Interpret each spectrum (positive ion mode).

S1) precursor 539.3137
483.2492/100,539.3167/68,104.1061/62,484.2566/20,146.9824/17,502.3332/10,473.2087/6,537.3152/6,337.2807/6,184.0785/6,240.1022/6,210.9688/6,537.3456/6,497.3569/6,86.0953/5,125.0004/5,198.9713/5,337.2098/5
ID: Precursor loses C4H8 to 483.2492. Small ions: 104.1061 C5H14NO+. Formula: undetermined. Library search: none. Retention time: 7.2 min.

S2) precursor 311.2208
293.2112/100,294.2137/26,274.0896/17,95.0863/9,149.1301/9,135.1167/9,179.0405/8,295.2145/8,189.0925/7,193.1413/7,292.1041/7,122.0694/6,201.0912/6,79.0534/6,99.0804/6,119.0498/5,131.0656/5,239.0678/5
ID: Ion C18H31O4+, likely [M+H]+ of C18H30O4; structure open. Retention time: 7.1 min.
Structure candidates for C18H30O4 [M+H]+, most likely first: 15% Plymuthipyranone B, CCCCCCCCCC1CC(=O)C(=C(O)CCC)C(=O)O1; 5% 3-(1-hydroxyoctylidene)-6-pentyloxane-2,4-dione, CCCCCCCC(O)=C1C(=O)CC(CCCCC)OC1=O; 80% none of these
Fragment ions: 79.0534 = C6H7+; 99.0804 = C6H11O+; 119.0498 = C8H7O+; 135.1167 = C10H15+; 293.2112 = C18H29O3+ (loss of H2O)

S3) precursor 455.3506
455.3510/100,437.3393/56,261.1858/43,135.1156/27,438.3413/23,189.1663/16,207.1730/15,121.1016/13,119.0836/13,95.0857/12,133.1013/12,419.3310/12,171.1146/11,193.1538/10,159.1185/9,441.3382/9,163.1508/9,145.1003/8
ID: The ion is C30H47O3+. A better scan would help confirm this. Retention time: 7.0 min.

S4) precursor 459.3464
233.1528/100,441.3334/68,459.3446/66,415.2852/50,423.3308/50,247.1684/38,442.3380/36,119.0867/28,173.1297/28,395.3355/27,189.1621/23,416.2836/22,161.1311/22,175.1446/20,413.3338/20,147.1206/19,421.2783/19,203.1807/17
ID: The ion is C29H47O4+. Retention time: 6.7 min.

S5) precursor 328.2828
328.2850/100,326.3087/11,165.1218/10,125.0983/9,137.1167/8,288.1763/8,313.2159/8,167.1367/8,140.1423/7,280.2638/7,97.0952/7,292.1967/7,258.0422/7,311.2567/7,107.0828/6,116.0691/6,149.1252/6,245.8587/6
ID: Tentative composition C19H38NO3+. Retention time: 6.8 min.

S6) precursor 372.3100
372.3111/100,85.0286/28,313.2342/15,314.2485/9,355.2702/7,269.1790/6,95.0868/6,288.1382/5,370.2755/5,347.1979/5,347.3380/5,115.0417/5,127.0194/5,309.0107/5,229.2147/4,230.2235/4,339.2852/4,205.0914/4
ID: Tentative composition C21H42NO4+. Retention time: 7.1 min.

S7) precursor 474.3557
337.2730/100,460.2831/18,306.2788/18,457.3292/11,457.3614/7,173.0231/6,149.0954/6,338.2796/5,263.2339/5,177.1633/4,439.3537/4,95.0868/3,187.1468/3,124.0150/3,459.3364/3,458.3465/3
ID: Tentative composition C29H48NO4+. A better scan would help confirm this. Retention time: 7.2 min.
Fragment ions: 149.0954 = C10H13O+; 177.1633 = C13H21+; 306.2788 = C20H36NO+; 337.2730 = C21H37O3+; 457.3292 = C29H45O4+ (loss of NH3)

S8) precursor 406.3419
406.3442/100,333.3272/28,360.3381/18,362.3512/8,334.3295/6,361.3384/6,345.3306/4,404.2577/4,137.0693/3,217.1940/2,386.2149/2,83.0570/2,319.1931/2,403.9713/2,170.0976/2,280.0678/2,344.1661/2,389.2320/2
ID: Precursor loses CO2 to 362.3512. Formula: undetermined. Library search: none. Retention time: 7.0 min.

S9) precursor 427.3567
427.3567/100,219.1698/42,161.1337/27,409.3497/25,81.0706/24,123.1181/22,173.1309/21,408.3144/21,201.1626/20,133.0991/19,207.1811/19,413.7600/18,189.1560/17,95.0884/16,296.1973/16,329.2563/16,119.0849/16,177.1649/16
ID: Tentative composition C29H47O2+. Much of the strong signal is not assigned to this ion. Retention time: 7.0 min.

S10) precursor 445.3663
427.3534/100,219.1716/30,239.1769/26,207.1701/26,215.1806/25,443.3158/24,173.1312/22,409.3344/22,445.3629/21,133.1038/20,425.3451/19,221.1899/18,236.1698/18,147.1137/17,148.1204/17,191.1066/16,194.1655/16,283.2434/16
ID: Tentative composition C29H49O3+. Much of the strong signal is not assigned to this ion. Retention time: 6.8 min.

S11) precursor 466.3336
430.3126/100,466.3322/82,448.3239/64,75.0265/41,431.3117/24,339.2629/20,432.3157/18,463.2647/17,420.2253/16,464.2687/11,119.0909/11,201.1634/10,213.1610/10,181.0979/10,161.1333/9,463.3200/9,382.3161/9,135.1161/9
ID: Tentative composition C27H48NO3S+. This spectrum alone may not be enough to confirm it. Retention time: 7.0 min.
Structure candidates for C27H47NO3S [M+H]+, most likely first: 9% CSCCNC(=O)CCC(C)C1CCC2C3C(O)CC4CC(O)CCC4(C)C3CCC12C; 3% CSCCNC(=O)CCC(C)C1CCC2C3CCC4CC(O)CCC4(C)C3CC(O)C12C; 88% none of these
Fragment ions: 75.0265 = C3H7S+; 135.1161 = C10H15+; 201.1634 = C15H21+; 430.3126 = C27H44NOS+ (loss of 2 H2O); 448.3239 = C27H46NO2S+ (loss of H2O); 466.3322 = C27H48NO3S+ precursor

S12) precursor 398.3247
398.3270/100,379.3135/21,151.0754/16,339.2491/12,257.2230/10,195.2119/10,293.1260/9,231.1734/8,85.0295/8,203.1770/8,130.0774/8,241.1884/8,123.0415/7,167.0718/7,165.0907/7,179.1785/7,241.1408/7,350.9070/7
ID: Tentative composition C23H44NO4+. A better scan would help confirm this. Retention time: 7.3 min.

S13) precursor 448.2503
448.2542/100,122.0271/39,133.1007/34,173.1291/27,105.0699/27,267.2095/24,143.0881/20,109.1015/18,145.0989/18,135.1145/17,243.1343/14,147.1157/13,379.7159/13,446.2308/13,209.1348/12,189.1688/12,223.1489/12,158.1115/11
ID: Small ions: 147.1157 C11H15+, 133.1007 C10H13+, 109.1015 C8H13+, 105.0699 C8H9+. Formula: undetermined. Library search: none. Retention time: 6.7 min.

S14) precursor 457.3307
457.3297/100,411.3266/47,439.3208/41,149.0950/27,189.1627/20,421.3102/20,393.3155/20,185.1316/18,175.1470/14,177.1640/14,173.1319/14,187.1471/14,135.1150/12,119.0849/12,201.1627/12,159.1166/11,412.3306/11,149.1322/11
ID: The ion is C29H45O4+. Retention time: 7.1 min.
Fragment ions: 119.0849 = C9H11+; 149.0950 = C10H13O+; 149.1322 = C11H17+; 159.1166 = C12H15+; 173.1319 = C13H17+; 175.1470 = C13H19+; 177.1640 = C13H21+; 185.1316 = C14H17+; 187.1471 = C14H19+; 189.1627 = C14H21+; 201.1627 = C15H21+; 393.3155 = C28H41O+ (loss of CH2O2 + H2O); 421.3102 = C29H41O2+ (loss of 2 H2O); 439.3208 = C29H43O3+ (loss of H2O); 457.3297 = C29H45O4+ precursor

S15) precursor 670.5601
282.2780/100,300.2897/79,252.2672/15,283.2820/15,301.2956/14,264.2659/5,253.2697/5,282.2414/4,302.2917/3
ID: Tentative composition C39H76NO7+. Retention time: 6.9 min.
Fragment ions: 252.2672 = C17H34N+; 282.2414 = C17H32NO2+; 282.2780 = C18H36NO+; 300.2897 = C18H38NO2+

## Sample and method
Species: Mus musculus
Instrument: maXis
Sample metadata: health: autism spectrum disorder model
Study: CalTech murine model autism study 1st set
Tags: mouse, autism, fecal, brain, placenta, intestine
